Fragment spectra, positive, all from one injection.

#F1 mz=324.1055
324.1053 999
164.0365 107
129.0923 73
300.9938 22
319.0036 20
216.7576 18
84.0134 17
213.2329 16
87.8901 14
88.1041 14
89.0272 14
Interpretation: Composition C13H19NNaO7+; not identified further. Another ion of the same compound would help confirm this. Observed at 1.7 min.

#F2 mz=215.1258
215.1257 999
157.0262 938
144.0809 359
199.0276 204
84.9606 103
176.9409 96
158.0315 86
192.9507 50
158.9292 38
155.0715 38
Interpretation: Ion formula probably C9H20NaO4+. Another ion of the same compound would help confirm this. Much of the strong signal is not assigned to this ion. Observed at 1.7 min.

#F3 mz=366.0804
366.0796 999 precursor
185.0449 211 C8H9O5+
147.0462 204
205.0506 202 C11H9O4+
81.0344 182 C5H5O+
90.9775 164
231.0511 86 C9H11O7+
83.0863 72 C6H11+
203.0556 57 C8H11O6+
127.0407 56
186.0184 54
140.0706 44 C7H10NO2+
128.0715 44 C6H10NO2+
109.0288 43 C6H5O2+
130.0870 37 C6H12NO2+
176.9180 36
Interpretation: Ion formula probably C14H17NNaO9+. Confidence 0.72. Observed at 1.7 min.

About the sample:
Species: Zea mays
Mass spectrometer: Q-Exactive
Preparation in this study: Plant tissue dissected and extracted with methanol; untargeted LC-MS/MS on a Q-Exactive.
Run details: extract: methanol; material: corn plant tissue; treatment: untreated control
Dataset: Corn-Bacillus Interaction V
Keywords: Metabolomics, LC-MS/MS, Corn, Plant Microbe interaction
